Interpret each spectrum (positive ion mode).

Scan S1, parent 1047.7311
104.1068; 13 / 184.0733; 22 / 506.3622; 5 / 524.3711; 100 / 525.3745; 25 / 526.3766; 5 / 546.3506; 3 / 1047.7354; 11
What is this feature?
The ion is C52H109N2O14P2+. Much of the strong signal is not assigned to this ion. RT = 566 s

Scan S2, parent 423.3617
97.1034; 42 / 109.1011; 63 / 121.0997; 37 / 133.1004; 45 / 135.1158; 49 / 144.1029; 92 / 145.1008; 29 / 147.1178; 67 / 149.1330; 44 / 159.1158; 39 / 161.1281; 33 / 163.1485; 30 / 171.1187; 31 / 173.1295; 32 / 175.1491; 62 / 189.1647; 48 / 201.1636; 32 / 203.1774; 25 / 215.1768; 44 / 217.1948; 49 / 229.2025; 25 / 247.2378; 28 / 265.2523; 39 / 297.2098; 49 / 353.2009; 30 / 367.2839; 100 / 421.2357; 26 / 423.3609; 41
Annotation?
Tentative composition C30H47O+. RT = 567 s

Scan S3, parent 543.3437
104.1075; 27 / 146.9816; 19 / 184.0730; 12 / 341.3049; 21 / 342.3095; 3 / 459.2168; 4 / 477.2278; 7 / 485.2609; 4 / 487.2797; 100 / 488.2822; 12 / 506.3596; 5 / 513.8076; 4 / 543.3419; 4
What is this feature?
A weak lead: LPS 18:0, C24H48NO9P, [M+NH4]+. This ion alone may not settle the call. Estimated probability 0.53. RT = 568 s.
Fragment ions: 104.1075 C5H14NO+; 184.0730 C5H15NO4P+; 341.3049 C21H41O3+; 487.2797 C20H44N2O9P+ (loss of C4H8)

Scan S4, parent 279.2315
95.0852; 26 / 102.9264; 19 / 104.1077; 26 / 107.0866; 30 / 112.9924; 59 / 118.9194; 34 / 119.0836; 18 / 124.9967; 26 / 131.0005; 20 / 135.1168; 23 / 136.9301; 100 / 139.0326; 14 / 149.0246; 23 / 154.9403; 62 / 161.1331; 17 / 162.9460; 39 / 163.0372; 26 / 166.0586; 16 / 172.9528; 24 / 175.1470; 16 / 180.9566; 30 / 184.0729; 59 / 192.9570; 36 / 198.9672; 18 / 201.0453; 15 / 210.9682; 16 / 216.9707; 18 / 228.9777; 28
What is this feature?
Low-mass fragments fit 161.1331 C12H17+, 135.1168 C10H15+, 95.0852 C7H11+. RT = 570 s

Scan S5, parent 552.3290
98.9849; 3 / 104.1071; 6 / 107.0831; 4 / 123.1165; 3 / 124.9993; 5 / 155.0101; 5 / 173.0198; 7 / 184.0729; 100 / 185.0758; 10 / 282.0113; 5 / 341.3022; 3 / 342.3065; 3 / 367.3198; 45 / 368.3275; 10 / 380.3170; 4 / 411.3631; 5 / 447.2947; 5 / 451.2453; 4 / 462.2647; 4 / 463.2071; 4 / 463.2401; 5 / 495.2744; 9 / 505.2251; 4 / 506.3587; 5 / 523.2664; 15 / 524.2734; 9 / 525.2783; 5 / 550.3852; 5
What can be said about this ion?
A weak lead: LPS 20:1, C26H50NO9P, [M+H]+. Estimated probability 0.60. RT = 570 s.
Fragment ions: 104.1071 C5H14NO+; 124.9993 C2H6O4P+; 155.0101 C3H8O5P+; 173.0198 C3H10O6P+; 184.0729 C5H15NO4P+; 367.3198 C23H43O3+; 380.3170 C23H42NO3+; 451.2453 C21H40O8P+

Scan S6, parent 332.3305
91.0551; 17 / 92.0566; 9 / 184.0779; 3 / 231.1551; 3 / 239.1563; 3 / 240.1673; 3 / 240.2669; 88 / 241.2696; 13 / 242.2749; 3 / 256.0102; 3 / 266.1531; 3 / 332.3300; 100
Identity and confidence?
Tentatively Benzyl-dimethyl-tetradecylammonium, CCCCCCCCCCCCCC[N+](C)(C)Cc1ccccc1 or a related isomer (C23H42N, [M]+). Likely class: Benzene and substituted derivatives. This scan alone may not settle the call. Estimated probability 0.54. RT = 571 s.
Chance of each structure: Benzyl-dimethyl-tetradecylammonium, CCCCCCCCCCCCCC[N+](C)(C)Cc1ccccc1 as [M]+: 0.54; Piptamine(antibiotic), CCCCCCCCCCCCCCCN(C)Cc1ccccc1 as [M+H]+: 0.07; N-benzylhexadecan-1-amine, CCCCCCCCCCCCCCCCNCc1ccccc1 as [M+H]+: 0.07; not listed: 0.32
Fragment ions: 91.0551 C7H7+; 240.2669 C16H34N+ (loss of C7H8); 332.3300 C23H42N+ precursor

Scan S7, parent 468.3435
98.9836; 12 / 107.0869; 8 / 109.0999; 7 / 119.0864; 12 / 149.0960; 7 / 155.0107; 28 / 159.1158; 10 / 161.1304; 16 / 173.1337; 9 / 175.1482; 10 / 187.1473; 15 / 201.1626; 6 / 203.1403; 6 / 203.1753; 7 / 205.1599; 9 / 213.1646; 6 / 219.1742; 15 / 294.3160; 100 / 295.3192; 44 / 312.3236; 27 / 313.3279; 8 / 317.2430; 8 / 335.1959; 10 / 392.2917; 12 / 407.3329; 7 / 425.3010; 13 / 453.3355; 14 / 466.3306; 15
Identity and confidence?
Tentative composition C23H51NO6P+. Estimated probability 0.54. RT = 572 s.
Fragment ions: 98.9836 H4O4P+; 119.0864 C9H11+; 149.0960 C10H13O+; 155.0107 C3H8O5P+; 159.1158 C12H15+; 175.1482 C13H19+; 187.1473 C14H19+; 201.1626 C15H21+; 205.1599 C14H21O+; 213.1646 C16H21+; 219.1742 C15H23O+; 294.3160 C20H40N+; 312.3236 C20H42NO+; 392.2917 C20H43NO4P+ (loss of C3H8O2); 425.3010 C21H46O6P+ (loss of C2H5N)

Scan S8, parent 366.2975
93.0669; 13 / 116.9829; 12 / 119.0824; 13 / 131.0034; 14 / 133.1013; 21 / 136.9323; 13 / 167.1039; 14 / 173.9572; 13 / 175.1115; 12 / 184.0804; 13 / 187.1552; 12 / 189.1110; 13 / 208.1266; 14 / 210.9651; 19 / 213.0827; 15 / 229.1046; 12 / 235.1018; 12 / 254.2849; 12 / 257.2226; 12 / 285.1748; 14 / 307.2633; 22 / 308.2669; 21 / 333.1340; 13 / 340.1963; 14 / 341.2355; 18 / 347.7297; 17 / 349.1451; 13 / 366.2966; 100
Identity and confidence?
The ion is C20H41NNaO3+. This ion alone may not settle the call. RT = 573 s

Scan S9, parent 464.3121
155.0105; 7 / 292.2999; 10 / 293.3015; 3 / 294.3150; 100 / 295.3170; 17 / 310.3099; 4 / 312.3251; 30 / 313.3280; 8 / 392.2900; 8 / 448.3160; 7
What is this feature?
Probably LPE O-18:2, C23H46NO6P, as [M+H]+. Estimated probability 0.71. RT = 573 s.
Fragment ions: 155.0105 C3H8O5P+; 292.2999 C20H38N+; 294.3150 C20H40N+; 310.3099 C20H40NO+; 312.3251 C20H42NO+; 392.2900 C20H43NO4P+ (loss of C3H4O2)

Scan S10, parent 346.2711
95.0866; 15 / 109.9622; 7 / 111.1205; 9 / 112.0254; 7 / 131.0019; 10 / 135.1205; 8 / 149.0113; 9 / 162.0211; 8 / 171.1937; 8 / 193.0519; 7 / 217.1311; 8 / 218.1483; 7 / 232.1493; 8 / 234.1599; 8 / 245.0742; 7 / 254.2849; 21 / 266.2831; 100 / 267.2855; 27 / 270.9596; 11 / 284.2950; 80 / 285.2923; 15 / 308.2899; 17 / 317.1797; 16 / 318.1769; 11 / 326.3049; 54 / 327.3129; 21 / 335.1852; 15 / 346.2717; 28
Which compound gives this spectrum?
A weak lead: NAE 18:2, C20H37NO2, [M+Na]+. Much of the strong signal is not assigned to this ion. RT = 573 s

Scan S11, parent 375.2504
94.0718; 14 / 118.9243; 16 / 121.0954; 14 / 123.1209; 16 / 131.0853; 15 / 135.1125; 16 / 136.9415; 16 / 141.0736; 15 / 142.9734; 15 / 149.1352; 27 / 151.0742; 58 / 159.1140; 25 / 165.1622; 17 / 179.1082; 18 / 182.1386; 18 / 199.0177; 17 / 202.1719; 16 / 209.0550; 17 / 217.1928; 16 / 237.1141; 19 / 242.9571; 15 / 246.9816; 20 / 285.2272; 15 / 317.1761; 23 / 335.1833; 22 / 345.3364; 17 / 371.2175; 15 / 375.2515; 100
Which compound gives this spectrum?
The ion is C21H36NaO4+. This ion alone may not settle the call. Much of the strong signal is not assigned to this ion. RT = 574 s

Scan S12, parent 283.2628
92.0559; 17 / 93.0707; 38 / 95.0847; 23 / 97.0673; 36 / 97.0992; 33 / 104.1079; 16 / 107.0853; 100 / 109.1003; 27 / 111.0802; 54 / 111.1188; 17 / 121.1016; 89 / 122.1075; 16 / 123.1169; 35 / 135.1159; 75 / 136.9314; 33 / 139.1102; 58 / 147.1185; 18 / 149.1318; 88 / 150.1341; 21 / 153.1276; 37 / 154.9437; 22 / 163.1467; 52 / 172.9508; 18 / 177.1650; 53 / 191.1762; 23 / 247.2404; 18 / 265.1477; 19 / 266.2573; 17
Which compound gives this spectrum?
Tentative composition C18H35O2+. This scan alone may not settle the call. Much of the strong signal is not assigned to this ion. RT = 578 s

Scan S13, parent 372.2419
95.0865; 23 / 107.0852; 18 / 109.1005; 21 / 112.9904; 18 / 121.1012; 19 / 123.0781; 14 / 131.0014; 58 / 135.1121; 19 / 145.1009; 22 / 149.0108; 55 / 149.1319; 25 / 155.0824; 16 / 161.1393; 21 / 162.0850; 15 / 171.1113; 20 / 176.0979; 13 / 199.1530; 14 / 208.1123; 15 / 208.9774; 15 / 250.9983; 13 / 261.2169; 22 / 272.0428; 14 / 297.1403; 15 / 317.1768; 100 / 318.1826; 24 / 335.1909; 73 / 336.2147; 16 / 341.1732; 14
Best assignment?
Low-mass fragments fit 161.1393 C6H17N4O+, 149.1319 C11H17+, 145.1009 C11H13+, 135.1121 C5H15N2O2+, 121.1012 C9H13+, 107.0852 C8H11+, 95.0865 C7H11+. RT = 583 s

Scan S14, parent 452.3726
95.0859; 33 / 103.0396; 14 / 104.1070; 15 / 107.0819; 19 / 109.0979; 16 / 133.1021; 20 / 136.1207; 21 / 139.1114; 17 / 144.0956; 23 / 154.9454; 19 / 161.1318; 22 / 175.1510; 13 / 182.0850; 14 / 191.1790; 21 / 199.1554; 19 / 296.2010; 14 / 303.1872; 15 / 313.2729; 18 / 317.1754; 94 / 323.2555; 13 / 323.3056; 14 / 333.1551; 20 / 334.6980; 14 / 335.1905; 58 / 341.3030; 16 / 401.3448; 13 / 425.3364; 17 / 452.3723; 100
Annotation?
Tentative composition C27H50NO4+. This scan alone may not settle the call. Much of the strong signal is not assigned to this ion. RT = 583 s

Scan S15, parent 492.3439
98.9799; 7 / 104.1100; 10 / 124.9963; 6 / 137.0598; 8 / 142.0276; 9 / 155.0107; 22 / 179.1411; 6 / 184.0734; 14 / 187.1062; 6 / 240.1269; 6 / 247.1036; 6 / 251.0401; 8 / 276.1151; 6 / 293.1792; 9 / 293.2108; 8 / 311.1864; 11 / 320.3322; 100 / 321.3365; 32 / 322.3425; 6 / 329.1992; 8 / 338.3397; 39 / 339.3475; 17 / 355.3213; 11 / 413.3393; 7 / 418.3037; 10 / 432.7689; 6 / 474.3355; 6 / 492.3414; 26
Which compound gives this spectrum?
Probably LPE O-20:2, C25H50NO6P, as [M+H]+. Estimated probability 0.73. RT = 587 s.
Fragment ions: 137.0598 C8H9O2+; 155.0107 C3H8O5P+; 184.0734 C5H15NO4P+; 320.3322 C22H42N+; 338.3397 C22H44NO+; 355.3213 C22H43O3+; 474.3355 C25H49NO5P+ (loss of H2O); 492.3414 C25H51NO6P+ precursor

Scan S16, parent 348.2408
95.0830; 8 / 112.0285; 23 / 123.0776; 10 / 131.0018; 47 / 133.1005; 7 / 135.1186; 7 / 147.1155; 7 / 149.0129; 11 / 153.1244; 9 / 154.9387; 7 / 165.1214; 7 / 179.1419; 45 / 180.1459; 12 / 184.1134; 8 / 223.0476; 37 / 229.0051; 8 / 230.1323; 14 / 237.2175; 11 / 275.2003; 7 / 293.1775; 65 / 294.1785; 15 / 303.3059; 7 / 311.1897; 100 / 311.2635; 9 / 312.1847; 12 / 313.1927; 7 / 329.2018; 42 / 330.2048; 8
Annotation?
Low-mass fragments fit 133.1005 C10H13+. RT = 589 s

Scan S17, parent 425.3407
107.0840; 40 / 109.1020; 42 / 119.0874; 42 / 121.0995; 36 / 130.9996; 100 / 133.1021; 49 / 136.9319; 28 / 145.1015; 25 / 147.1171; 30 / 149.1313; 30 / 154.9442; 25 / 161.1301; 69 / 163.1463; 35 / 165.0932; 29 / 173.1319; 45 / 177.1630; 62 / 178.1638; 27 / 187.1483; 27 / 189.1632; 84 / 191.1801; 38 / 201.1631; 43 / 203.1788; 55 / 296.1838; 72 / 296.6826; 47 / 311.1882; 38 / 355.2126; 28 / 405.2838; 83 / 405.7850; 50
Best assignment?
The ion is C29H45O2+. This scan alone may not settle the call. Much of the strong signal is not assigned to this ion. RT = 592 s

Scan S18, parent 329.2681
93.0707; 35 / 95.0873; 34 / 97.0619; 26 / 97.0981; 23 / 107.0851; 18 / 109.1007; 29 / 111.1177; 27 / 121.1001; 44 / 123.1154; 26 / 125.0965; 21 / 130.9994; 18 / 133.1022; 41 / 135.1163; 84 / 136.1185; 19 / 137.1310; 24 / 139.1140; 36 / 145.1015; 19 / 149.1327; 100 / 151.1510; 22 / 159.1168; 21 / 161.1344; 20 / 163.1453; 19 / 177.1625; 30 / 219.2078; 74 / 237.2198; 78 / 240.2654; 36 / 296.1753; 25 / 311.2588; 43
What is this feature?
Ion C19H37O4+, likely [M+H]+ of C19H36O4; structure open. RT = 593 s

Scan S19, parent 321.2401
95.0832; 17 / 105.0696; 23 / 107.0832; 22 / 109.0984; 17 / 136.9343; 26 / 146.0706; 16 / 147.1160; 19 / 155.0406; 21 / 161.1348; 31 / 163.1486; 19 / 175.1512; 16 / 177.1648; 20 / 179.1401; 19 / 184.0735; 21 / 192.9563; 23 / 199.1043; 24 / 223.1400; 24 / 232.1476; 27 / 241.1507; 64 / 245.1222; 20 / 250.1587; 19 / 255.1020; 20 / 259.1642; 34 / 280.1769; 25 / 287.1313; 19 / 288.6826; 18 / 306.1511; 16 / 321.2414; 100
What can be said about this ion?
Low-mass fragments fit 146.0706 C8H8N3+, 105.0696 C8H9+. RT = 593 s

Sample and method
Species: Mus musculus
Mass spectrometer: maXis
Preparation in this study: Aqueous and organic extraction fractions; LC-MS on a Bruker maXis QTOF.
Extract: aqueous
Project: Mouse dataset
